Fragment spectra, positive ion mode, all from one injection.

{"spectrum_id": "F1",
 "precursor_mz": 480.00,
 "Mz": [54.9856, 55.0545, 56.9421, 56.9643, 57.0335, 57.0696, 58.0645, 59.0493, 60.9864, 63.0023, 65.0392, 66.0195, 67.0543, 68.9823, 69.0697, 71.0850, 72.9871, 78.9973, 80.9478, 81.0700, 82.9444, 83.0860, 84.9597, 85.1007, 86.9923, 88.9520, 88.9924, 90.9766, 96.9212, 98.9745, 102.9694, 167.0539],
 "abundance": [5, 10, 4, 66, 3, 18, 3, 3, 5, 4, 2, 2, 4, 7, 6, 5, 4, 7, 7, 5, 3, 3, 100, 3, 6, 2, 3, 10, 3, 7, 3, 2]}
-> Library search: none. No formula scored well. Small ions: 69.0697 C5H9+, 57.0696 C4H9+, 55.0545 C4H7+. Retention time: 0.4 min.

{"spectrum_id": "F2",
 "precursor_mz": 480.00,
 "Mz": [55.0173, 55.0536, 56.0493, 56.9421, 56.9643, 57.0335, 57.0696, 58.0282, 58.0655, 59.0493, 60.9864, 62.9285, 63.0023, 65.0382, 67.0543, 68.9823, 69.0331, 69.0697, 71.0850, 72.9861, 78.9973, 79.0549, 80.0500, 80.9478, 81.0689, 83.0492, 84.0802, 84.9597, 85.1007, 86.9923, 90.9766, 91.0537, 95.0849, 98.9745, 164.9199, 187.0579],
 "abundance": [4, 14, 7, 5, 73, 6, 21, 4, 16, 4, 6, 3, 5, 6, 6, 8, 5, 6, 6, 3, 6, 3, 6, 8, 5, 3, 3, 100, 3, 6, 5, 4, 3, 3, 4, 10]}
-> Reads as inorganic or metal-containing ion. This scan alone may not settle the call. Estimated probability 0.78. Retention time: 0.9 min.

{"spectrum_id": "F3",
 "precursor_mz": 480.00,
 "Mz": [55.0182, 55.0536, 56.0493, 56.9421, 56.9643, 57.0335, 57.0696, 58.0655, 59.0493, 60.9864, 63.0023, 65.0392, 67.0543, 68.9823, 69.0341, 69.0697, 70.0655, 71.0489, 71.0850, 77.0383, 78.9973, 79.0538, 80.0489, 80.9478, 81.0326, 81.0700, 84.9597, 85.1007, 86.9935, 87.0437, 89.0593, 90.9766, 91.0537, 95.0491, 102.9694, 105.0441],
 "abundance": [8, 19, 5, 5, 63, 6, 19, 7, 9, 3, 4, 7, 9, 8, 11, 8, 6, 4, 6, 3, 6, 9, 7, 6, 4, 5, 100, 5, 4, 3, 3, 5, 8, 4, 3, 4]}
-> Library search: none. No formula scored well. Small ions: 79.0538 C6H7+, 70.0655 C4H8N+, 69.0697 C5H9+, 67.0543 C5H7+, 59.0493 C3H7O+, 58.0655 C3H8N+, 57.0696 C4H9+, 57.0335 C3H5O+, 55.0182 C3H3O+. Retention time: 1.8 min.

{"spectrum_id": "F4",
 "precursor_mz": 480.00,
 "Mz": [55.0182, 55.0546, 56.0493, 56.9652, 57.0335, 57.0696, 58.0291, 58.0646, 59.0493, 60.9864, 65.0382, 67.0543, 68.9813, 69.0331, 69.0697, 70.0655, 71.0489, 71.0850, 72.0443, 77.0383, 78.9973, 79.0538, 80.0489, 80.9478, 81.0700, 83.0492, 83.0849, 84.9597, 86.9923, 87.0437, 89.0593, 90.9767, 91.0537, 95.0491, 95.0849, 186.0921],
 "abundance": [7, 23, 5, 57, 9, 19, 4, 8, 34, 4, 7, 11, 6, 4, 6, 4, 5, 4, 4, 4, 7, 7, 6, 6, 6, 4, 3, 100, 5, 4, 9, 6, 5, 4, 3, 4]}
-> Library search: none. No formula scored well. Small ions: 89.0593 C4H9O2+, 81.0700 C6H9+, 79.0538 C6H7+, 71.0489 C4H7O+, 69.0697 C5H9+, 67.0543 C5H7+, 65.0382 C5H5+, 59.0493 C3H7O+, 57.0696 C4H9+, 57.0335 C3H5O+, 56.0493 C3H6N+, 55.0546 C4H7+, 55.0182 C3H3O+. Retention time: 2.2 min.

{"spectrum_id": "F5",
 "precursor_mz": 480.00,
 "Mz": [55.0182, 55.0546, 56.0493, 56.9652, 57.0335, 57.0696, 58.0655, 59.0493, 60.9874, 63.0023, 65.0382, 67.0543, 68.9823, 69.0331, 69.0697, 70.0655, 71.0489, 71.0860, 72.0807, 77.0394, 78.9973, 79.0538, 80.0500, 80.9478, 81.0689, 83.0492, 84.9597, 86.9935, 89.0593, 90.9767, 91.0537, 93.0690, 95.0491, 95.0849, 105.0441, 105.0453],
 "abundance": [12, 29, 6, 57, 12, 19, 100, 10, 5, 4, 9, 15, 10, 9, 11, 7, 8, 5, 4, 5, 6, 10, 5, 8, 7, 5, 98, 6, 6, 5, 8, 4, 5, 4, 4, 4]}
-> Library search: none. No formula scored well. Small ions: 95.0491 C6H7O+, 89.0593 C4H9O2+, 79.0538 C6H7+, 71.0860 C5H11+, 71.0489 C4H7O+, 70.0655 C4H8N+, 69.0697 C5H9+, 69.0331 C4H5O+, 67.0543 C5H7+, 65.0382 C5H5+, 59.0493 C3H7O+, 58.0655 C3H8N+, 57.0696 C4H9+, 57.0335 C3H5O+, 56.0493 C3H6N+, 55.0546 C4H7+, 55.0182 C3H3O+. Retention time: 2.7 min.

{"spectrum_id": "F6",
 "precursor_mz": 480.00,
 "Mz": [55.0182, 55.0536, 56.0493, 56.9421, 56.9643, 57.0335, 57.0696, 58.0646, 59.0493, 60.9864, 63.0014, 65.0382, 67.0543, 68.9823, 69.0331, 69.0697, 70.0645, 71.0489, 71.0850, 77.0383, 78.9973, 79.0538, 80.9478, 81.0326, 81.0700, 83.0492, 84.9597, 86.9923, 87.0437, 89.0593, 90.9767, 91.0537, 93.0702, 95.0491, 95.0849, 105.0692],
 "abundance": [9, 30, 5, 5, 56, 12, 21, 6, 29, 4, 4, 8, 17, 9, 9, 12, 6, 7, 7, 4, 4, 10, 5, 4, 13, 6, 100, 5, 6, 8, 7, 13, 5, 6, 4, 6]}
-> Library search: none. No formula scored well. Small ions: 95.0491 C6H7O+, 89.0593 C4H9O2+, 87.0437 C4H7O2+, 83.0492 C5H7O+, 81.0700 C6H9+, 79.0538 C6H7+, 71.0489 C4H7O+, 69.0697 C5H9+, 69.0331 C4H5O+, 67.0543 C5H7+, 65.0382 C5H5+, 59.0493 C3H7O+, 57.0696 C4H9+, 57.0335 C3H5O+, 56.0493 C3H6N+, 55.0182 C3H3O+. Retention time: 3.6 min.

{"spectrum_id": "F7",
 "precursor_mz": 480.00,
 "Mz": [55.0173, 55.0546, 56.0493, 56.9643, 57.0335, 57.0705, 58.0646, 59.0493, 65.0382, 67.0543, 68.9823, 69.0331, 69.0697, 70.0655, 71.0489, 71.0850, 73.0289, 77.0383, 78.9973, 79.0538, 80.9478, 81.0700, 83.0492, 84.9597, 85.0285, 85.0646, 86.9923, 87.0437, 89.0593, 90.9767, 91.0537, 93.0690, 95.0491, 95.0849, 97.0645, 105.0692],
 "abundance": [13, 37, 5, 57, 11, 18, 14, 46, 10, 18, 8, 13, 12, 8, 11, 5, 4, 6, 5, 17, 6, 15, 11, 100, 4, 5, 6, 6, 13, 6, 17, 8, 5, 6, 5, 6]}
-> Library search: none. No formula scored well. Small ions: 97.0645 C6H9O+, 95.0491 C6H7O+, 89.0593 C4H9O2+, 87.0437 C4H7O2+, 83.0492 C5H7O+, 81.0700 C6H9+, 79.0538 C6H7+, 77.0383 C6H5+, 71.0489 C4H7O+, 70.0655 C4H8N+, 69.0697 C5H9+, 69.0331 C4H5O+, 67.0543 C5H7+, 65.0382 C5H5+, 59.0493 C3H7O+, 57.0335 C3H5O+, 56.0493 C3H6N+, 55.0546 C4H7+. Retention time: 4.0 min.

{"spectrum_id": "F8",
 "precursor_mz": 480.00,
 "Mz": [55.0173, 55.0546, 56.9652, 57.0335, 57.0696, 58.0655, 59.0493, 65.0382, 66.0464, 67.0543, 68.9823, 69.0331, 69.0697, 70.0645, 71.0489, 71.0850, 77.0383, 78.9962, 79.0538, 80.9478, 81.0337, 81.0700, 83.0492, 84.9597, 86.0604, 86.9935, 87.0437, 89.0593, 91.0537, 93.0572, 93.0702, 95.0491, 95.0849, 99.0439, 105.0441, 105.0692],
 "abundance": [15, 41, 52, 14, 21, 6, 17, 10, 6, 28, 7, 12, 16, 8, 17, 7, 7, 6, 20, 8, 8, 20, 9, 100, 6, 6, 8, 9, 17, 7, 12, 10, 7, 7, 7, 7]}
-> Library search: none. No formula scored well. Small ions: 99.0439 C5H7O2+, 95.0491 C6H7O+, 93.0702 C7H9+, 89.0593 C4H9O2+, 87.0437 C4H7O2+, 86.0604 C4H8NO+, 83.0492 C5H7O+, 81.0700 C6H9+, 81.0337 C5H5O+, 79.0538 C6H7+, 77.0383 C6H5+, 71.0489 C4H7O+, 69.0697 C5H9+, 69.0331 C4H5O+, 67.0543 C5H7+, 65.0382 C5H5+, 59.0493 C3H7O+, 58.0655 C3H8N+, 57.0696 C4H9+, 57.0335 C3H5O+, 55.0546 C4H7+. Retention time: 4.5 min.

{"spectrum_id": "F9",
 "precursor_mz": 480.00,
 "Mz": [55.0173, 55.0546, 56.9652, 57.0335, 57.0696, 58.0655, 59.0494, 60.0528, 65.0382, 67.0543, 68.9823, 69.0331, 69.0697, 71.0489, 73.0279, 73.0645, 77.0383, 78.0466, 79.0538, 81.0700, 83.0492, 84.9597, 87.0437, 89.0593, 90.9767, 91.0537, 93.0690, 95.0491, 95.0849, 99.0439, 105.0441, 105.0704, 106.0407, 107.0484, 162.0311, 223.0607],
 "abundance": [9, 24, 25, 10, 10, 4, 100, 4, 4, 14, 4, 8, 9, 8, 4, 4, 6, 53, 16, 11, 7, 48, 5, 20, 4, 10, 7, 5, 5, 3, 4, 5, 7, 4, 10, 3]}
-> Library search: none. No formula scored well. Small ions: 95.0491 C6H7O+, 89.0593 C4H9O2+, 87.0437 C4H7O2+, 83.0492 C5H7O+, 81.0700 C6H9+, 79.0538 C6H7+, 77.0383 C6H5+, 71.0489 C4H7O+, 69.0697 C5H9+, 69.0331 C4H5O+, 67.0543 C5H7+, 59.0494 C3H7O+, 57.0696 C4H9+, 57.0335 C3H5O+, 55.0546 C4H7+. Retention time: 5.4 min.

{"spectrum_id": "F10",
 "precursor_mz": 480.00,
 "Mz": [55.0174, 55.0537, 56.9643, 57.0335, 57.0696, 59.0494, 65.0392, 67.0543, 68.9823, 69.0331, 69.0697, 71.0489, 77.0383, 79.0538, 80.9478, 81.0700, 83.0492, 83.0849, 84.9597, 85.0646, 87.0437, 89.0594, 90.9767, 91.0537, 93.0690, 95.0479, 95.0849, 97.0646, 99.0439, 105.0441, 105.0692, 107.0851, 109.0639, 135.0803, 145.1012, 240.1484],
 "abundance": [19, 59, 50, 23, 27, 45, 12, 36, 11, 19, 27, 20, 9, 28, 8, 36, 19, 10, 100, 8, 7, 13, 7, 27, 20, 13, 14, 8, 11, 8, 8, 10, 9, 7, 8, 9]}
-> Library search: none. No formula scored well. Small ions: 145.1012 C11H13+, 135.0803 C9H11O+, 99.0439 C5H7O2+, 97.0646 C6H9O+, 89.0594 C4H9O2+, 87.0437 C4H7O2+, 85.0646 C5H9O+, 83.0492 C5H7O+, 81.0700 C6H9+, 79.0538 C6H7+, 77.0383 C6H5+, 71.0489 C4H7O+, 69.0697 C5H9+, 69.0331 C4H5O+, 67.0543 C5H7+, 59.0494 C3H7O+, 57.0696 C4H9+, 57.0335 C3H5O+. Retention time: 5.8 min.

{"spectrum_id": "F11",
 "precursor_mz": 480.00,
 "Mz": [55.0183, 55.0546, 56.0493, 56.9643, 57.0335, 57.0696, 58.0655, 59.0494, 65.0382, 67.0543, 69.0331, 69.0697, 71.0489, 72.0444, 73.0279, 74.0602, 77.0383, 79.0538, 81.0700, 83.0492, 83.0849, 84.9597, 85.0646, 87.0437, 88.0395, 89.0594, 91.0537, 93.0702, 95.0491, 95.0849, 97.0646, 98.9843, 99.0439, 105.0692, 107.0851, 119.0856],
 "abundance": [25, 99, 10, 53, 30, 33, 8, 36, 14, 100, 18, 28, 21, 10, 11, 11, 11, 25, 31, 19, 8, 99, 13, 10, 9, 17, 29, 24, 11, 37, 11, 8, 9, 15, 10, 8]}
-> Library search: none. No formula scored well. Small ions: 119.0856 C9H11+, 99.0439 C5H7O2+, 97.0646 C6H9O+, 95.0491 C6H7O+, 93.0702 C7H9+, 89.0594 C4H9O2+, 88.0395 C3H6NO2+, 87.0437 C4H7O2+, 85.0646 C5H9O+, 83.0492 C5H7O+, 81.0700 C6H9+, 79.0538 C6H7+, 77.0383 C6H5+, 74.0602 C3H8NO+, 72.0444 C3H6NO+, 71.0489 C4H7O+, 69.0697 C5H9+, 69.0331 C4H5O+, 67.0543 C5H7+, 65.0382 C5H5+, 59.0494 C3H7O+, 58.0655 C3H8N+, 57.0696 C4H9+, 57.0335 C3H5O+, 56.0493 C3H6N+, 55.0546 C4H7+, 55.0183 C3H3O+. Retention time: 6.3 min.

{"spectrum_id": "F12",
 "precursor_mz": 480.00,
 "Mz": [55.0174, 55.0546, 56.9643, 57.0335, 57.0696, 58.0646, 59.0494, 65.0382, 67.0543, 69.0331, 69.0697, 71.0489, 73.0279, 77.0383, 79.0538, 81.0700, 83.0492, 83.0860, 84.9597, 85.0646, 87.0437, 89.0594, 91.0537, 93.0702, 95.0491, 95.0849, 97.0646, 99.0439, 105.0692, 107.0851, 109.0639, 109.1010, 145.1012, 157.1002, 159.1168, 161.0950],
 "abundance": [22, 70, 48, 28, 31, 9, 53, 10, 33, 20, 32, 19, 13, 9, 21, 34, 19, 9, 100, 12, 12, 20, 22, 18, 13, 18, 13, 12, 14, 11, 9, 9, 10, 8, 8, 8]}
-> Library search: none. No formula scored well. Small ions: 159.1168 C12H15+, 145.1012 C11H13+, 109.1010 C8H13+, 99.0439 C5H7O2+, 97.0646 C6H9O+, 95.0491 C6H7O+, 93.0702 C7H9+, 89.0594 C4H9O2+, 87.0437 C4H7O2+, 85.0646 C5H9O+, 83.0860 C6H11+, 83.0492 C5H7O+, 81.0700 C6H9+, 79.0538 C6H7+, 77.0383 C6H5+, 71.0489 C4H7O+, 69.0697 C5H9+, 69.0331 C4H5O+, 67.0543 C5H7+, 65.0382 C5H5+, 59.0494 C3H7O+, 57.0696 C4H9+, 57.0335 C3H5O+, 55.0546 C4H7+. Retention time: 7.2 min.

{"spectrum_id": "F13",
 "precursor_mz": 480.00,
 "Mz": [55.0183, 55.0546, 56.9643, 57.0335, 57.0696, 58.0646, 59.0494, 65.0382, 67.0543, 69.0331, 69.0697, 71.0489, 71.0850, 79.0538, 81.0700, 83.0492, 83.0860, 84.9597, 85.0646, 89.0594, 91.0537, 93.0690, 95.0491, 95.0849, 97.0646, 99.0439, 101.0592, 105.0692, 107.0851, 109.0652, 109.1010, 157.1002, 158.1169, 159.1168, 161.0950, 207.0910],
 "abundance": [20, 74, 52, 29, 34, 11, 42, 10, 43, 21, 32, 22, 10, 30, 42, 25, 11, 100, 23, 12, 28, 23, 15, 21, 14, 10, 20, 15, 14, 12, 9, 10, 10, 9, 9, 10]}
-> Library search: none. No formula scored well. Small ions: 159.1168 C12H15+, 109.1010 C8H13+, 109.0652 C7H9O+, 99.0439 C5H7O2+, 97.0646 C6H9O+, 95.0491 C6H7O+, 89.0594 C4H9O2+, 85.0646 C5H9O+, 83.0860 C6H11+, 83.0492 C5H7O+, 81.0700 C6H9+, 79.0538 C6H7+, 71.0489 C4H7O+, 69.0697 C5H9+, 69.0331 C4H5O+, 67.0543 C5H7+, 65.0382 C5H5+, 59.0494 C3H7O+, 57.0696 C4H9+, 57.0335 C3H5O+, 55.0546 C4H7+, 55.0183 C3H3O+. Retention time: 7.7 min.

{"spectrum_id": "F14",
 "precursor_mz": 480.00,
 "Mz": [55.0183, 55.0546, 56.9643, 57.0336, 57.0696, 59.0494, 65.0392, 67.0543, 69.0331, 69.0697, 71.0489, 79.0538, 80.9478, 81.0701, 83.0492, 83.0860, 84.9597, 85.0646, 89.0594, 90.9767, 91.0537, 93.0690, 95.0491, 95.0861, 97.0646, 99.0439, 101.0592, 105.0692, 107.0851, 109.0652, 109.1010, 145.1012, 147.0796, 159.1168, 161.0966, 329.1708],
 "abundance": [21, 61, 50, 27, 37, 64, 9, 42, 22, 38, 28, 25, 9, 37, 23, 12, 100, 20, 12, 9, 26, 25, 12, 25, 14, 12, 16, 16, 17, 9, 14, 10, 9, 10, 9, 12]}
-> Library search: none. No formula scored well. Small ions: 159.1168 C12H15+, 145.1012 C11H13+, 109.1010 C8H13+, 109.0652 C7H9O+, 99.0439 C5H7O2+, 97.0646 C6H9O+, 95.0491 C6H7O+, 89.0594 C4H9O2+, 85.0646 C5H9O+, 83.0860 C6H11+, 83.0492 C5H7O+, 81.0701 C6H9+, 79.0538 C6H7+, 71.0489 C4H7O+, 69.0697 C5H9+, 69.0331 C4H5O+, 67.0543 C5H7+, 59.0494 C3H7O+, 57.0696 C4H9+, 57.0336 C3H5O+, 55.0546 C4H7+, 55.0183 C3H3O+. Retention time: 8.1 min.

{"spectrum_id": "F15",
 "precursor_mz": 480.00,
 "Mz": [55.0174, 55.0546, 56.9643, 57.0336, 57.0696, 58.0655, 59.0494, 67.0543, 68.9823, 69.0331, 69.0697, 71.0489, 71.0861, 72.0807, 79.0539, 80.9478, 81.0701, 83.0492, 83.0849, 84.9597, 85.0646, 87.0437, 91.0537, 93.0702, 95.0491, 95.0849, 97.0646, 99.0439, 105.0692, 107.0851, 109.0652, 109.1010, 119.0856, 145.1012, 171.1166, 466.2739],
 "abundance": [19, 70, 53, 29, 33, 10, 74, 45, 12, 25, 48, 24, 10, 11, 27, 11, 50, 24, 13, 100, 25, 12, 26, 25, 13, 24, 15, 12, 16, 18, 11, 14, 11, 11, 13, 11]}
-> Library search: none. No formula scored well. Small ions: 171.1166 C13H15+, 145.1012 C11H13+, 119.0856 C9H11+, 109.1010 C8H13+, 109.0652 C7H9O+, 99.0439 C5H7O2+, 97.0646 C6H9O+, 95.0491 C6H7O+, 93.0702 C7H9+, 87.0437 C4H7O2+, 85.0646 C5H9O+, 83.0492 C5H7O+, 81.0701 C6H9+, 79.0539 C6H7+, 72.0807 C4H10N+, 71.0489 C4H7O+, 69.0697 C5H9+, 69.0331 C4H5O+, 67.0543 C5H7+, 59.0494 C3H7O+, 58.0655 C3H8N+, 57.0696 C4H9+, 57.0336 C3H5O+, 55.0546 C4H7+. Retention time: 9.0 min.

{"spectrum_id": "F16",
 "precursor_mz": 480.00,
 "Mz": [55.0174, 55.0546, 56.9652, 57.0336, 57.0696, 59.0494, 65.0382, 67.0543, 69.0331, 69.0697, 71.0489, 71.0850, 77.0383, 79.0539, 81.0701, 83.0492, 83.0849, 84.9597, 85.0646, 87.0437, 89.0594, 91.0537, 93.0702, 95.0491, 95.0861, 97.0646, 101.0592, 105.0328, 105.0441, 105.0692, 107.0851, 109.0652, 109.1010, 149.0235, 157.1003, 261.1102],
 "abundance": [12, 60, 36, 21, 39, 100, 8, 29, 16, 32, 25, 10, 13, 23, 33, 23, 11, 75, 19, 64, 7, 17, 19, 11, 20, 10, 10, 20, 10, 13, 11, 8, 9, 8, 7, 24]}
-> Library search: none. No formula scored well. Small ions: 109.1010 C8H13+, 109.0652 C7H9O+, 97.0646 C6H9O+, 95.0491 C6H7O+, 93.0702 C7H9+, 89.0594 C4H9O2+, 87.0437 C4H7O2+, 85.0646 C5H9O+, 83.0492 C5H7O+, 81.0701 C6H9+, 79.0539 C6H7+, 77.0383 C6H5+, 71.0489 C4H7O+, 69.0697 C5H9+, 69.0331 C4H5O+, 67.0543 C5H7+, 65.0382 C5H5+, 59.0494 C3H7O+, 57.0696 C4H9+, 57.0336 C3H5O+, 55.0546 C4H7+. Retention time: 9.5 min.

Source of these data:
Study organism: Water
Material: river water passive sampler extract
Method: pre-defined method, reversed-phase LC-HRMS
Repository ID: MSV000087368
